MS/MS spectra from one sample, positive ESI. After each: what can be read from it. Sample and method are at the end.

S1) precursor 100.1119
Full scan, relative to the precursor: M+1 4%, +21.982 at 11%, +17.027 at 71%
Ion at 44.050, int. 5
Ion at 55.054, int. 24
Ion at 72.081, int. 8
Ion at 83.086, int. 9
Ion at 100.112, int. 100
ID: Ion C6H14N+, likely [M+H]+ of C6H13N; structure open. Elutes at 9.4 min. Collision energy 50.
Chance of each structure for C6H13N [M+H]+: Cyclohexylamine, NC1CCCCC1 0.08; CC1CCCCN1 0.07; not listed 0.85
Annotated peaks: m/z 100.112 C6H14N+ precursor; m/z 83.086 C6H11+ (NH3 lost); m/z 72.081 C4H10N+ (C2H4 lost); m/z 55.054 C4H7+ (C2H7N lost); m/z 44.050 C2H6N+ (C4H8 lost)

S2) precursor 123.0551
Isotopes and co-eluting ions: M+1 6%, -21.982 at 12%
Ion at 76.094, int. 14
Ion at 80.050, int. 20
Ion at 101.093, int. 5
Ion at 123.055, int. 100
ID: Ion C6H7N2O+, likely [M+H]+ of C6H6N2O; structure open. Elutes at 9.4 min. Collision energy 50.
Chance of each structure for C6H6N2O [M+H]+: Nicotinamide, NC(=O)c1cccnc1 0.43; Isonicotinamide, NC(=O)c1ccncc1 0.09; 4H-pyrrolo[1,2-e][1,2,5]oxadiazine, C1=NOc2cccn2C1 0.06; not listed 0.42
Annotated peaks: m/z 123.055 C6H7N2O+ precursor; m/z 80.050 C5H6N+ (HNCO lost)

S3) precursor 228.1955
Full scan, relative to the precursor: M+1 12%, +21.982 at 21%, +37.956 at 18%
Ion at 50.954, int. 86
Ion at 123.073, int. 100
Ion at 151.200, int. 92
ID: Tentative composition C13H26NO2+. Elutes at 9.4 min. Collision energy 50.

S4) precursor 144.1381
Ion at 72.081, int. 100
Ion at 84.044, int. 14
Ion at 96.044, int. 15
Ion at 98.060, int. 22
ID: Ion C8H18NO+, likely [M+H]+ of C8H17NO; structure open. The spectrum may be mixed. Elutes at 9.4 min. Collision energy 50.
Annotated peaks: m/z 72.081 C4H10N+ (C4H8O lost)

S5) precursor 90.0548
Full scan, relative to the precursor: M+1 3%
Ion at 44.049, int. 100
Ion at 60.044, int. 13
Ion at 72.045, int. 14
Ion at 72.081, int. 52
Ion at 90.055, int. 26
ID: Ion C3H8NO2+, likely [M+H]+ of C3H7NO2; structure open. Likely class: Carboxylic acids and derivatives. Elutes at 9.4 min. Collision energy 50.
Chance of each structure for C3H7NO2 [M+H]+: beta-Alanine, NCCC(=O)O 0.24; 3-aminooxetan-2-ol, NC1COC1O 0.04; not listed 0.72
Annotated peaks: m/z 90.055 C3H8NO2+ precursor; m/z 72.045 C3H6NO+ (H2O lost); m/z 60.044 C2H6NO+ (CH2O lost); m/z 44.049 C2H6N+ (CH2O2 lost)

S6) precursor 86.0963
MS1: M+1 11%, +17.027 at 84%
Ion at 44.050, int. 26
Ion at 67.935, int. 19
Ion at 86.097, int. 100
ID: Ion C5H12N+, likely [M+H]+ of C5H11N; structure open. This scan alone may not settle the call. Elutes at 9.5 min. Collision energy 50.
Chance of each structure for C5H11N [M+H]+: Piperidine, C1CCNCC1 0.38; not listed 0.62
Annotated peaks: m/z 86.097 C5H12N+ precursor; m/z 44.050 C2H6N+ (C3H6 lost)

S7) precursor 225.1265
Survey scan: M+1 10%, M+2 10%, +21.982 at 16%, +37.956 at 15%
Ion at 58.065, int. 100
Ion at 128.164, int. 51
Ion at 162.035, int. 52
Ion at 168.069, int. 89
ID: Tentative composition C8H21N2O3S+. Elutes at 9.5 min. Collision energy 50.
Annotated peaks: m/z 168.069 C5H14NO3S+ (C3H7N lost); m/z 58.065 C3H8N+

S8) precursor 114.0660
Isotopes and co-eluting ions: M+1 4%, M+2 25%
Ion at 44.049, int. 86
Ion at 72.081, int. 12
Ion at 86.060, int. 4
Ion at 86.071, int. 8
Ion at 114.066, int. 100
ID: Likely Creatinine, CN1CC(=O)NC1=N (C4H7N3O, [M+H]+). Likely class: Carboxylic acids and derivatives. Elutes at 9.5 min. Collision energy 50.
Chance of each structure for C4H7N3O [M+H]+: Creatinine, CN1CC(=O)NC1=N 0.87; not listed 0.13
Annotated peaks: m/z 114.066 C4H8N3O+ precursor; m/z 86.071 C3H8N3+ (CO lost); m/z 44.049 C2H6N+ (C2H2N2O lost)

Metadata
Organism: Homo sapiens (uninfected)
Acquired on: Thermo Orbitrap Exploris 240
Time: 8 h
Dose: 41 µM
Material: red blood cells
Health: uninfected
Sample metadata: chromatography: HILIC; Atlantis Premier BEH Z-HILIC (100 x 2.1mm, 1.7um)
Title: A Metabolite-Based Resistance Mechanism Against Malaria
